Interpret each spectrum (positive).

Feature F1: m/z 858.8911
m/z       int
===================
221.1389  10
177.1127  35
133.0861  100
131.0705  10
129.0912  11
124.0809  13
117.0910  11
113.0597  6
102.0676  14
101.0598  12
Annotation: Low-mass fragments fit 131.0705 C6H11O3+, 129.0912 C7H13O2+, 117.0910 C6H13O2+, 113.0597 C6H9O2+, 101.0598 C5H9O2+. Formula: undetermined. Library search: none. tR 8.3 min.

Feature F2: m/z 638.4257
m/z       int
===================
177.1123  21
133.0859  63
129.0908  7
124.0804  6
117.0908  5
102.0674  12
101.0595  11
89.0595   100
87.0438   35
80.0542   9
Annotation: Low-mass fragments fit 129.0908 C7H13O2+, 117.0908 C6H13O2+, 101.0595 C5H9O2+, 89.0595 C4H9O2+, 87.0438 C4H7O2+. Often a marker: 89.0595 (polyethylene glycol unit); isomers are possible. Ranked ion formulas (unconfirmed): C35H60NO9+ (score 0.21, explains 83%). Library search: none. tR 8.3 min.

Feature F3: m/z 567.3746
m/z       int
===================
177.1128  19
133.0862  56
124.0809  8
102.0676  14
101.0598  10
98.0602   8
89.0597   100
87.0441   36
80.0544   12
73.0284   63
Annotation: Low-mass fragments fit 101.0598 C5H9O2+, 98.0602 C5H8NO+, 89.0597 C4H9O2+, 87.0441 C4H7O2+, 73.0284 C3H5O2+. Often a marker: 89.0597 (polyethylene glycol unit); isomers are possible. Formula: undetermined. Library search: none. tR 8.3 min.

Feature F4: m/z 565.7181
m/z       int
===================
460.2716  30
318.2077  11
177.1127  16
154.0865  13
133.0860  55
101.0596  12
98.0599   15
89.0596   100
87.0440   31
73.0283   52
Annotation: Low-mass fragments fit 154.0865 C8H12NO2+, 101.0596 C5H9O2+, 98.0599 C5H8NO+, 89.0596 C4H9O2+, 87.0440 C4H7O2+, 73.0283 C3H5O2+. Often a marker: 89.0596 (polyethylene glycol unit); isomers are possible. Formula: undetermined. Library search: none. tR 8.3 min.

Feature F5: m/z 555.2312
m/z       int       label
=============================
286.0941  10
258.0991  20        C12H20NOS2+
194.1544  11        C12H20NO+
177.1125  17
133.0860  52
103.0389  46        C4H7O3+
101.0597  13        C5H9O2+
89.0596   100
87.0440   35        C4H7O2+
73.0283   48        C3H5O2+
Annotation: C25H39N4O6S2+; most likely C25H38N4O6S2 as [M+H]+. No structure assigned. Class: Peptidomimetics. This scan alone may not settle the call. Estimated probability 0.87. tR 8.3 min.

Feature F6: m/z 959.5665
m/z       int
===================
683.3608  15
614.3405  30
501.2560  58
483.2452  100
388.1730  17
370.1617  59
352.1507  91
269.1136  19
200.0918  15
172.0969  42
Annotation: Low-mass fragments fit 172.0969 C8H14NO3+. Formula: undetermined. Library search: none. tR 8.3 min.

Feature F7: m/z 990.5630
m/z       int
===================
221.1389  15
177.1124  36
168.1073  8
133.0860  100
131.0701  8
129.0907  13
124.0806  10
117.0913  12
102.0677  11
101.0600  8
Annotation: Low-mass fragments fit 131.0701 C6H11O3+, 117.0913 C6H13O2+, 101.0600 C5H9O2+. Formula: undetermined. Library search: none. tR 8.4 min.

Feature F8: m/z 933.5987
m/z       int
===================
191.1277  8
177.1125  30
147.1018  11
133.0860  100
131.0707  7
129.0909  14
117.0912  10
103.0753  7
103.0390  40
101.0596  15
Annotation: Low-mass fragments fit 147.1018 C7H15O3+, 131.0707 C6H11O3+, 129.0909 C7H13O2+, 117.0912 C6H13O2+, 103.0753 C5H11O2+, 103.0390 C4H7O3+, 101.0596 C5H9O2+. Formula: undetermined. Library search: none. tR 8.4 min.

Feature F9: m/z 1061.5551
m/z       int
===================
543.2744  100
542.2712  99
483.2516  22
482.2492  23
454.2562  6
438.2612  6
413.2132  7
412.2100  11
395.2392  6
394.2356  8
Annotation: Ion formula C56H82N2NaO16+; adduct and structure open. This ion alone may not settle the call. Some main peaks are unassigned, so the spectrum may be mixed. tR 8.4 min.

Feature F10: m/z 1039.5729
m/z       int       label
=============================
980.5530  78        C55H80O15+•
461.2730  84        C23H41O9+
460.2696  100       C26H38NO6+
443.2628  28        C23H39O8+
442.2595  33        C26H36NO5+
319.2101  23
318.2069  42        C19H28NO3+
268.1547  25        C14H22NO4+
208.1335  21        C12H18NO2+
154.0863  31        C8H12NO2+
Annotation: C56H83N2O16+; most likely C28H41NO8 as [2M+H]+. No structure assigned. This ion alone may not settle the call. Estimated probability 0.79. tR 8.4 min.

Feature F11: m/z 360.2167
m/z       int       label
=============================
300.1971  23        C19H26NO2+ loss of C2H4O2
220.1702  24        C14H22NO+
185.1327  23        C14H17+
159.1170  100       C12H15+
154.0863  56        C8H12NO2+
145.1012  80        C11H13+
128.1069  38        C7H14NO+
110.0963  36        C7H12N+
99.0439   33        C5H7O2+
98.0599   49        C5H8NO+
Annotation: Ion formula probably C21H30NO4+. This ion alone may not settle the call. Estimated probability 0.72. tR 8.4 min.

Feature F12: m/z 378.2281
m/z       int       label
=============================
318.2067  100       C19H28NO3+ loss of C2H4O2
220.1699  37        C14H22NO+
203.1434  14        C14H19O+
185.1327  22        C14H17+
159.1170  20        C12H15+
154.0863  14        C8H12NO2+
145.1013  24        C11H13+
107.0855  19        C8H11+
99.0441   13        C5H7O2+
98.0600   84        C5H8NO+
Annotation: C21H32NO5+; most likely C21H31NO5 as [M+H]+. No structure assigned. Estimated probability 0.87. tR 8.4 min.
Structure candidates for C21H31NO5 [M+H]+, most likely first: CC(=O)OC(C)C=CC(=O)NC1CC(C)C(CC=C(C)C=CC=O)OC1C (in silico): 18%; not listed: 82%

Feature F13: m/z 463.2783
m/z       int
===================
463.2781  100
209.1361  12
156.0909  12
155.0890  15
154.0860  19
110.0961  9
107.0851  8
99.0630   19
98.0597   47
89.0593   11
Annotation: Low-mass fragments fit 110.0961 C7H12N+, 107.0851 C8H11+, 89.0593 C4H9O2+. Often a marker: 89.0593 (polyethylene glycol unit); isomers are possible. Formula: undetermined. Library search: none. tR 8.4 min.

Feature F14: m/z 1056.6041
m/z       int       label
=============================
520.2904  20
502.2800  4         C28H40NO7+
460.2693  100       C26H38NO6+
442.2595  21        C26H36NO5+
318.2065  13        C19H28NO3+
268.1544  8         C14H22NO4+
208.1329  4
159.1163  3
154.0859  11        C8H12NO2+
128.1065  4
Annotation: C56H86N3O16+; most likely C28H41NO8 as [2M+NH4]+. No structure assigned. This ion alone may not settle the call. Estimated probability 0.79. tR 8.4 min.

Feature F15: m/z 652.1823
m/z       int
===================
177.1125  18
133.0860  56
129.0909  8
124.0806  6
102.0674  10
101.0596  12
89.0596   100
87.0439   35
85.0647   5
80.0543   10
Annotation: Ranked ion formulas (unconfirmed): C36H30NO11+ (score 0.53, explains 83%). Assuming C36H30NO11+: peaks explained: 129.0909 C7H13O2+, 101.0596 C5H9O2+, 89.0596 C4H9O2+, 87.0439 C4H7O2+, 85.0647 C5H9O+. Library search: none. tR 8.5 min.

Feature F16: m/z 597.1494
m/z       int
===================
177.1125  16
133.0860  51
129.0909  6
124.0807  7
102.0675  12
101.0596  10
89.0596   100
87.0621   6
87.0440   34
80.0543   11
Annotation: Low-mass fragments fit 129.0909 C7H13O2+, 101.0596 C5H9O2+, 89.0596 C4H9O2+, 87.0440 C4H7O2+. Often a marker: 89.0596 (polyethylene glycol unit); isomers are possible. Formula: undetermined. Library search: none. tR 8.5 min.

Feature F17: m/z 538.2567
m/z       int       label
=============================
478.2379  52        C26H37ClNO5+ loss of C2H4O2
442.2617  37
221.1180  27        C13H17O3+
154.0867  36        C8H12NO2+
133.0862  41
99.0441   23        C5H7O2+
98.0601   100       C5H8NO+
89.0598   86
87.0441   31        C4H7O2+
73.0284   72        C3H5O2+
Annotation: Ion formula probably C28H41ClNO7+. This ion alone may not settle the call. Estimated probability 0.88. tR 8.5 min.

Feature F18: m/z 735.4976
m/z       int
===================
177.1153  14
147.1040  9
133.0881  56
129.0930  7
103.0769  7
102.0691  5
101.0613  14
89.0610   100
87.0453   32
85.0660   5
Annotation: Ion formula probably C40H73NaO8P+. This ion alone may not settle the call. tR 8.5 min.

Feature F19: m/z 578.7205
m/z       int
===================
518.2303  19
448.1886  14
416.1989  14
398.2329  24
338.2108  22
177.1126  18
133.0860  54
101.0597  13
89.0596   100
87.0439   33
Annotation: Low-mass fragments fit 101.0597 C5H9O2+, 89.0596 C4H9O2+, 87.0439 C4H7O2+. Often a marker: 89.0596 (polyethylene glycol unit); isomers are possible. Formula: undetermined. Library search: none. tR 8.5 min.

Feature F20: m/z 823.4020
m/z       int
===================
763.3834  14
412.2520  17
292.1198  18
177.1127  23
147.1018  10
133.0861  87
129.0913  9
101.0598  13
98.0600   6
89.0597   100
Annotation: Low-mass fragments fit 147.1018 C7H15O3+, 129.0913 C7H13O2+, 101.0598 C5H9O2+, 98.0600 C5H8NO+, 89.0597 C4H9O2+. Often a marker: 89.0597 (polyethylene glycol unit); isomers are possible. Formula: undetermined. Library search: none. tR 8.5 min.

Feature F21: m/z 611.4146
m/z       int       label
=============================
498.3280  18        C24H44N5O6+
385.2448  20        C18H33N4O5+
367.2340  37        C18H31N4O4+
314.2076  20        C15H28N3O4+
296.1973  27        C15H26N3O3+
177.1121  19
133.0857  55
89.0594   100
87.0438   37        C4H7O2+
86.0962   54        C5H12N+
Annotation: Ion formula probably C30H55N6O7+. Estimated probability 0.81. tR 8.5 min.

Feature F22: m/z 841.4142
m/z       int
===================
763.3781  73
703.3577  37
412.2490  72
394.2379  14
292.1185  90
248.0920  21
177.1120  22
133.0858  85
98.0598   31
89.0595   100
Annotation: Low-mass fragments fit 89.0595 C4H9O2+. Often a marker: 89.0595 (polyethylene glycol unit); isomers are possible. Formula: undetermined. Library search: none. tR 8.5 min.

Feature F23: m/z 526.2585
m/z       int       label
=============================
466.2362  32        C25H37ClNO5+ loss of C2H4O2
412.2498  33        C25H34NO4+
154.0866  74        C8H12NO2+
133.0862  51
128.1073  49        C7H14NO+
110.0966  33        C7H12N+
98.0602   63        C5H8NO+
89.0598   100
87.0442   31        C4H7O2+
73.0285   58        C3H5O2+
Annotation: Ion formula probably C27H41ClNO7+. Estimated probability 0.71. tR 8.5 min.

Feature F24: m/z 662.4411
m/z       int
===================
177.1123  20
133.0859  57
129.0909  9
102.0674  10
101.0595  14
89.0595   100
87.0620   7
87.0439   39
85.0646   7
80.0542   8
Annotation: Low-mass fragments fit 129.0909 C7H13O2+, 101.0595 C5H9O2+, 89.0595 C4H9O2+, 87.0439 C4H7O2+, 85.0646 C5H9O+. Often a marker: 89.0595 (polyethylene glycol unit); isomers are possible. Formula: undetermined. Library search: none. tR 8.6 min.

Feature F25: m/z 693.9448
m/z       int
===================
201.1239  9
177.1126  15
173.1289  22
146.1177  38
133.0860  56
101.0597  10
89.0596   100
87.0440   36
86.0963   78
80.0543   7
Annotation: Low-mass fragments fit 173.1289 C8H17N2O2+, 146.1177 C7H16NO2+, 101.0597 C5H9O2+, 89.0596 C4H9O2+, 87.0440 C4H7O2+, 86.0963 C5H12N+. Often a marker: 89.0596 (polyethylene glycol unit), 86.0963 (leucine or isoleucine immonium); isomers are possible. Formula: undetermined. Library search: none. tR 8.6 min.

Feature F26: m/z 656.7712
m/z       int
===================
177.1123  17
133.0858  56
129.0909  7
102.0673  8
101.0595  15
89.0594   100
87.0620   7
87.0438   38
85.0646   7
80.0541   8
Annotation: Low-mass fragments fit 129.0909 C7H13O2+, 89.0594 C4H9O2+, 87.0438 C4H7O2+, 85.0646 C5H9O+. Often a marker: 89.0594 (polyethylene glycol unit); isomers are possible. Formula: undetermined. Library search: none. tR 8.6 min.

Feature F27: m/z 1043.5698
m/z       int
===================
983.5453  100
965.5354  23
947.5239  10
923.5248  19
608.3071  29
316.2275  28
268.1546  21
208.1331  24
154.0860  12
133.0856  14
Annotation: Neutral losses: C2H4O2 to 983.5453. Formula: undetermined. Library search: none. tR 8.7 min.

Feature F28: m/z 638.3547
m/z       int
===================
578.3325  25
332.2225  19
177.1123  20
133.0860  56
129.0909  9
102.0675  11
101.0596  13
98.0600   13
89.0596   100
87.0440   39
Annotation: Neutral losses: C2H4O2 to 578.3325. Ranked ion formulas (unconfirmed): C33H52NO11+ (score 0.58, explains 84%). Assuming C33H52NO11+: assigned ions: 578.3325 C31H48NO9+, 332.2225 C20H30NO3+, 177.1123 C8H17O4+, 129.0909 C7H13O2+, 101.0596 C5H9O2+, 89.0596 C4H9O2+, 87.0440 C4H7O2+. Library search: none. tR 8.7 min.

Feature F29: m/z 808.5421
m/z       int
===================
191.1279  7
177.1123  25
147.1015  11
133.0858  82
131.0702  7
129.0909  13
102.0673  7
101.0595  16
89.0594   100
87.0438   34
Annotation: Low-mass fragments fit 147.1015 C7H15O3+, 131.0702 C6H11O3+, 129.0909 C7H13O2+, 89.0594 C4H9O2+, 87.0438 C4H7O2+. Often a marker: 89.0594 (polyethylene glycol unit); isomers are possible. Formula: undetermined. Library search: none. tR 8.7 min.

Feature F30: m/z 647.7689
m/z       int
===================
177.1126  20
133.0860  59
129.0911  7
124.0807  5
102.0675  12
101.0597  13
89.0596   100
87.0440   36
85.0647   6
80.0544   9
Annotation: Low-mass fragments fit 129.0911 C7H13O2+, 101.0597 C5H9O2+, 89.0596 C4H9O2+, 87.0440 C4H7O2+, 85.0647 C5H9O+. Often a marker: 89.0596 (polyethylene glycol unit); isomers are possible. Formula: undetermined. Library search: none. tR 8.7 min.

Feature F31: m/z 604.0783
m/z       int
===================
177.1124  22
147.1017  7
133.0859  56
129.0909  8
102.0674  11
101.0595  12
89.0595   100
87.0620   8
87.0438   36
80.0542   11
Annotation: Low-mass fragments fit 147.1017 C7H15O3+, 129.0909 C7H13O2+, 101.0595 C5H9O2+, 89.0595 C4H9O2+, 87.0438 C4H7O2+. Often a marker: 89.0595 (polyethylene glycol unit); isomers are possible. Ranked ion formulas (unconfirmed): C22H22NO19+ (score 0.48, explains 81%). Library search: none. tR 8.7 min.

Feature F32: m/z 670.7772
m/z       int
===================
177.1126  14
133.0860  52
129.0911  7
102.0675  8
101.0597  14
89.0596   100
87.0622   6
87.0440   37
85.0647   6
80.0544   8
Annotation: Low-mass fragments fit 129.0911 C7H13O2+, 101.0597 C5H9O2+, 89.0596 C4H9O2+, 87.0440 C4H7O2+, 85.0647 C5H9O+. Often a marker: 89.0596 (polyethylene glycol unit); isomers are possible. Formula: undetermined. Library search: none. tR 8.8 min.

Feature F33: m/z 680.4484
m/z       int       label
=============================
177.1127  16        C8H17O4+
133.0862  52
129.0913  7         C7H13O2+
124.0808  5
102.0676  8
101.0598  13        C5H9O2+
89.0597   100       C4H9O2+
87.0441   39        C4H7O2+
85.0648   5         C5H9O+
80.0544   7
Annotation: [M+NH4]+ of C30H62O15; a weak lead is OCCOCCOCCOCCOCCOCCOCCCCOCCOCCOCCOCCOCCOCCOCCO or something close to it. Class: Organooxygen compounds. Estimated probability 0.51. tR 8.8 min.
Structure candidates for C30H62O15 [M+NH4]+, most likely first: CCOCCOCCOCCOCCOCCOCCOCCOCCOCCOCCOCCOCCOCCOCCO: 30%; OCCOCCOCCOCCOCCOCCOCCCCOCCOCCOCCOCCOCCOCCOCCO: 17%; not listed: 53%

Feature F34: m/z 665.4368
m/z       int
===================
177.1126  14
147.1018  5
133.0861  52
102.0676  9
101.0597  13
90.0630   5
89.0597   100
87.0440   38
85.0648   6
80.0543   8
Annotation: Low-mass fragments fit 147.1018 C7H15O3+, 101.0597 C5H9O2+, 89.0597 C4H9O2+, 87.0440 C4H7O2+, 85.0648 C5H9O+. Often a marker: 89.0597 (polyethylene glycol unit); isomers are possible. Ranked ion formulas (unconfirmed): C36H61N2O9+ (score 0.13, explains 86%). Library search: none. tR 8.8 min.

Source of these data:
Organism: Burkholderia
Instrument: Orbitrap ID-X
Sample metadata: method: Orbitrap ID-X LC-MS/MS; extract: XAD resin
Data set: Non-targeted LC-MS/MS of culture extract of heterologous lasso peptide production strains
Tags: Lasso Peptides, Heterologous Production, Natural Products
Repository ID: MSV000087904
